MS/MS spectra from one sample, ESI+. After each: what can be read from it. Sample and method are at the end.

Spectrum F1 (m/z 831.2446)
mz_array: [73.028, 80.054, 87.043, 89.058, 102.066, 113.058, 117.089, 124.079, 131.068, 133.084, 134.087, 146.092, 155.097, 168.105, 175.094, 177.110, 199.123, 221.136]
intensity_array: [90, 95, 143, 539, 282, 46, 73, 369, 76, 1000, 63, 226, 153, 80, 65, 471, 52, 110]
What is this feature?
Fragments with one fitting formula: 89.058 C4H9O2+, 87.043 C4H7O2+, 73.028 C3H5O2+. No confident formula. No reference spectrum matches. Retention time: 286 s.

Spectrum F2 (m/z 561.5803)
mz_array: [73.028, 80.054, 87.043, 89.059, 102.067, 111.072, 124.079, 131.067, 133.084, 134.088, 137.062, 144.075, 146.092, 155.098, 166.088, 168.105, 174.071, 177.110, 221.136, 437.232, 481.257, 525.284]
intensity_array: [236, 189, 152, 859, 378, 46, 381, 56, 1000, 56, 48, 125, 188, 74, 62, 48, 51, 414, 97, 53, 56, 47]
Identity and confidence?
Fragments with one fitting formula: 144.075 C5H10N3O2+, 89.059 C4H9O2+, 87.043 C4H7O2+, 73.028 C3H5O2+. No confident formula. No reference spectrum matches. Retention time: 273 s.

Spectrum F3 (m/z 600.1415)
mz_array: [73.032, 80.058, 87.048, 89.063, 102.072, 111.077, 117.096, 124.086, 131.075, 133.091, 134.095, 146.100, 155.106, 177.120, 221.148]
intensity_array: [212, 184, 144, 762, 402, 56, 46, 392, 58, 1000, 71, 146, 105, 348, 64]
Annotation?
No confident formula. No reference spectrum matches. Retention time: 276 s.

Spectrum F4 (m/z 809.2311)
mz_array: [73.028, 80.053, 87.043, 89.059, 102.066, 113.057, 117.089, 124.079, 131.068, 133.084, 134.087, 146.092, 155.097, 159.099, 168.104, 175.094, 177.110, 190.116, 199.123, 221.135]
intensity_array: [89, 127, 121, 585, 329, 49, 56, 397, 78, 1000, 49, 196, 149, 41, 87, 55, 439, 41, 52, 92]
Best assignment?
Fragments with one fitting formula: 89.059 C4H9O2+, 87.043 C4H7O2+, 73.028 C3H5O2+. No confident formula. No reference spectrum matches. Retention time: 287 s.

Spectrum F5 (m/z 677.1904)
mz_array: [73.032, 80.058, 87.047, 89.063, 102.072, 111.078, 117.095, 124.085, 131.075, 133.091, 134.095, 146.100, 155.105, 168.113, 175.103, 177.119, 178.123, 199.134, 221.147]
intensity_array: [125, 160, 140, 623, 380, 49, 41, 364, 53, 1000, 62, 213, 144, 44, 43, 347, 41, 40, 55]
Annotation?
Ranked ion formulas (unconfirmed): C31H32F3N4O8S+, score 0.11. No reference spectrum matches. Retention time: 280 s.

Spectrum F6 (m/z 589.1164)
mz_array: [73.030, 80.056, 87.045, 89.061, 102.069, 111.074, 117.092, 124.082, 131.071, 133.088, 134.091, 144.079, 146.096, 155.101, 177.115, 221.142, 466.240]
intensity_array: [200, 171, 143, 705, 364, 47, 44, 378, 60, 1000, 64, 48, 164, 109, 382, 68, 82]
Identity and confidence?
Fragments with one fitting formula: 89.061 C4H9O2+, 87.045 C4H7O2+, 73.030 C3H5O2+. No confident formula. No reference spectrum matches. Retention time: 275 s.

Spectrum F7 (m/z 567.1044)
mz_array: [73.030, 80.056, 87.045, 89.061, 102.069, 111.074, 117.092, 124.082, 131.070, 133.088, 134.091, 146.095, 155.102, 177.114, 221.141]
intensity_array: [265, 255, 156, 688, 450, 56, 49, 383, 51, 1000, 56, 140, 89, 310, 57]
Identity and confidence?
Fragments with one fitting formula: 89.061 C4H9O2+, 87.045 C4H7O2+, 73.030 C3H5O2+. No confident formula. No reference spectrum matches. Retention time: 275 s.

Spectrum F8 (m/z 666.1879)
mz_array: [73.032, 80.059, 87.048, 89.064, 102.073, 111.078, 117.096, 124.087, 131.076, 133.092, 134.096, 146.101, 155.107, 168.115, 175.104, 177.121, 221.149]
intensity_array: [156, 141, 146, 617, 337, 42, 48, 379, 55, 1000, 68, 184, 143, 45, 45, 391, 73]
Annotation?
No confident formula. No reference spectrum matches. Retention time: 278 s.

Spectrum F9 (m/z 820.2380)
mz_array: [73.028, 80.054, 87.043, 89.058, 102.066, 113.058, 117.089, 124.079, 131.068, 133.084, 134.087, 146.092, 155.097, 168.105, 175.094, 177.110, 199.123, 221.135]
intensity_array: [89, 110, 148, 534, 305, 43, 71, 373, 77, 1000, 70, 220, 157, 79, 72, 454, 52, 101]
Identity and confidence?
Fragments with one fitting formula: 89.058 C4H9O2+, 87.043 C4H7O2+, 73.028 C3H5O2+. No confident formula. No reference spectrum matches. Retention time: 286 s.

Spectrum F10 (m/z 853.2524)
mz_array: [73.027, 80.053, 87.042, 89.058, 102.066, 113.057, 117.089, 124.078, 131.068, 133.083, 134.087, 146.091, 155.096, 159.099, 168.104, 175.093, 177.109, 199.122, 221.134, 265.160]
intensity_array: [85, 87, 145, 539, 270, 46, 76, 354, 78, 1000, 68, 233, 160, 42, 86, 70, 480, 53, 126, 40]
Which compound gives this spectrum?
Fragments with one fitting formula: 89.058 C4H9O2+, 87.042 C4H7O2+, 73.027 C3H5O2+. No confident formula. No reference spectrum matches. Retention time: 287 s.

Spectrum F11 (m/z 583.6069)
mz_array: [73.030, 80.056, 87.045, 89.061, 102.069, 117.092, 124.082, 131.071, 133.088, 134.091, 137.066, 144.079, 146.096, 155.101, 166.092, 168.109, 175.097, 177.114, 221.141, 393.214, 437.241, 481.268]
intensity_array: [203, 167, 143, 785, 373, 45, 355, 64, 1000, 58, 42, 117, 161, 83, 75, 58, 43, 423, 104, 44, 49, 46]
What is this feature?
Fragments with one fitting formula: 89.061 C4H9O2+, 87.045 C4H7O2+, 73.030 C3H5O2+. No confident formula. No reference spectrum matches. Retention time: 275 s.

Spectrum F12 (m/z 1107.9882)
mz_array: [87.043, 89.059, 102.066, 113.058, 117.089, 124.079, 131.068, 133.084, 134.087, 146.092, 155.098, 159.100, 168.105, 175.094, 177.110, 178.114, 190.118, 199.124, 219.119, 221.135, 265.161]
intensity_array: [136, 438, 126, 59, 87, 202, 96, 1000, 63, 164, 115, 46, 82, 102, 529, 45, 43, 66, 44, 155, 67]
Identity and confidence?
Fragments with one fitting formula: 89.059 C4H9O2+, 87.043 C4H7O2+. No confident formula. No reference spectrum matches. Retention time: 286 s.

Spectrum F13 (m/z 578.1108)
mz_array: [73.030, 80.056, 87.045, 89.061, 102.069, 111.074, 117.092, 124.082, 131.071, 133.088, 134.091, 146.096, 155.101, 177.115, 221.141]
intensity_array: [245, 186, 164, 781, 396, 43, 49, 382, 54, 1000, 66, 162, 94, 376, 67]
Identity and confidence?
Fragments with one fitting formula: 89.061 C4H9O2+, 87.045 C4H7O2+, 73.030 C3H5O2+. No confident formula. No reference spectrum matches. Retention time: 274 s.

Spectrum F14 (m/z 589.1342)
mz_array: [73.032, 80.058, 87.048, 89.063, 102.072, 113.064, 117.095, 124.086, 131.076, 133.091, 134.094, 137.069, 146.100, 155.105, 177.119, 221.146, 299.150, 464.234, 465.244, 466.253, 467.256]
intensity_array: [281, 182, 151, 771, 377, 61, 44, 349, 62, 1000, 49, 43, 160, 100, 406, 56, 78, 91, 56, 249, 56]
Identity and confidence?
No confident formula. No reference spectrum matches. Retention time: 277 s.

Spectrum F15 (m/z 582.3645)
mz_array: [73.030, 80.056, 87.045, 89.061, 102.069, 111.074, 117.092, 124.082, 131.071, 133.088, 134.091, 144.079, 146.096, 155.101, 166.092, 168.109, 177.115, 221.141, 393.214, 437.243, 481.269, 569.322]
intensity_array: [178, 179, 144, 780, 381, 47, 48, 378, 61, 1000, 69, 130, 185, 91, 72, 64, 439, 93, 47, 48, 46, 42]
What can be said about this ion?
Fragments with one fitting formula: 89.061 C4H9O2+, 87.045 C4H7O2+, 73.030 C3H5O2+. No confident formula. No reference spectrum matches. Retention time: 275 s.

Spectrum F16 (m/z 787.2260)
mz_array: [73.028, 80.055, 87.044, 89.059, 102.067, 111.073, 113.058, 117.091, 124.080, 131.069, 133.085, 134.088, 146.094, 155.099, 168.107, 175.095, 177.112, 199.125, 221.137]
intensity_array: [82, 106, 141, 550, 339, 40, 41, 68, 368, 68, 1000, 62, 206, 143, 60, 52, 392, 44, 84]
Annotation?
Fragments with one fitting formula: 89.059 C4H9O2+, 87.044 C4H7O2+, 73.028 C3H5O2+. No confident formula. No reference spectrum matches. Retention time: 284 s.

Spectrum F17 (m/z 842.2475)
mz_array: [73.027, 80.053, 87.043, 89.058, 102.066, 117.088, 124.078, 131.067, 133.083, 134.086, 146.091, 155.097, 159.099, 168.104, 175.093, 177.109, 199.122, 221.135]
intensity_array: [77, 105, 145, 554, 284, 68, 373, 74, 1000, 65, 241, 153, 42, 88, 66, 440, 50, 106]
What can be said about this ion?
Fragments with one fitting formula: 89.058 C4H9O2+, 87.043 C4H7O2+, 73.027 C3H5O2+. No confident formula. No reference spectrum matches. Retention time: 288 s.

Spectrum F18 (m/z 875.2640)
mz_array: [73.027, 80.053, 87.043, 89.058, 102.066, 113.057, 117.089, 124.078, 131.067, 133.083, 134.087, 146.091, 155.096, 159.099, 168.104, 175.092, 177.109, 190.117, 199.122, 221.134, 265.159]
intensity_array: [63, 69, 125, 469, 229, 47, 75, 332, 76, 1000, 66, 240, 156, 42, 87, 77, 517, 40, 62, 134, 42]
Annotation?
Fragments with one fitting formula: 89.058 C4H9O2+, 87.043 C4H7O2+, 73.027 C3H5O2+. No confident formula. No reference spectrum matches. Retention time: 288 s.

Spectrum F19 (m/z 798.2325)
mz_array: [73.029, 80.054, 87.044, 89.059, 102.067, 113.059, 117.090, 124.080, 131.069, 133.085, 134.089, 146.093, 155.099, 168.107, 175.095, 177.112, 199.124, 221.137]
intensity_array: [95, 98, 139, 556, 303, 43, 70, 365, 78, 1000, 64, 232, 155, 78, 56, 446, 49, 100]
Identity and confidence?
Fragments with one fitting formula: 89.059 C4H9O2+, 87.044 C4H7O2+, 73.029 C3H5O2+. No confident formula. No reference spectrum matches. Retention time: 284 s.

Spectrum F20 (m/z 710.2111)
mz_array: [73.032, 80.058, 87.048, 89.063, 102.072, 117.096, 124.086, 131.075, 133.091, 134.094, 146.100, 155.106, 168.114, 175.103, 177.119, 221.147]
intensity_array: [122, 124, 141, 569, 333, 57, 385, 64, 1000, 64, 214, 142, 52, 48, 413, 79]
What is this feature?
No confident formula. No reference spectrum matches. Retention time: 280 s.

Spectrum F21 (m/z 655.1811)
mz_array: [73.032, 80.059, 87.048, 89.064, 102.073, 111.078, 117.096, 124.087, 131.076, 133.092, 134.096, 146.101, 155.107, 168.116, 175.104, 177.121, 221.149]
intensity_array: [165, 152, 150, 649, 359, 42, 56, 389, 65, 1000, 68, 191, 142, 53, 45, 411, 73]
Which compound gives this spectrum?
No confident formula. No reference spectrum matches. Retention time: 278 s.

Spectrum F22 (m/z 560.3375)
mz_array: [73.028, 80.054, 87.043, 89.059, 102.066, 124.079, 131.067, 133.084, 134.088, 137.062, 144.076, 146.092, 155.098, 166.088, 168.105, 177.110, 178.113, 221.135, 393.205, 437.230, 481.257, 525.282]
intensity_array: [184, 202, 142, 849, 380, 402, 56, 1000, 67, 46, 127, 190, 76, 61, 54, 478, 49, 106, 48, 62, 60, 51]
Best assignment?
Fragments with one fitting formula: 89.059 C4H9O2+, 87.043 C4H7O2+, 73.028 C3H5O2+. No confident formula. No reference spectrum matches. Retention time: 274 s.

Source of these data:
Organism or sample type: Homo sapiens
Acquired on: impact
Preparation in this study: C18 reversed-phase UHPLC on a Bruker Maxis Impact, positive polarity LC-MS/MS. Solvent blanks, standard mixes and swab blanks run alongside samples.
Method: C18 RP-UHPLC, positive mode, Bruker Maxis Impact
Material: Urine
Project: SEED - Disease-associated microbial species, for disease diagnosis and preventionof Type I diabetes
